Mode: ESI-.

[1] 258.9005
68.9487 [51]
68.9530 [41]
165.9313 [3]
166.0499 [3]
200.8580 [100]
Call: Reads as inorganic or metal-containing ion. A better scan would help confirm this. Estimated probability 0.78. Elutes at 11.8 min. Collision energy 21.5.

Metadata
Organism: Solanum lycopersicum
Acquired on: Thermo Q Exactive Plus Orbitrap
Study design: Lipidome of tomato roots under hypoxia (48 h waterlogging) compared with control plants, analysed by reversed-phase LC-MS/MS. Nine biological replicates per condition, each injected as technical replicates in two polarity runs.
Treatment: control (no waterlogging)
Material: roots
Extract: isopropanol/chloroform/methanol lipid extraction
Strain: Moneymaker
Method: C30 reversed phase, negative mode
Project: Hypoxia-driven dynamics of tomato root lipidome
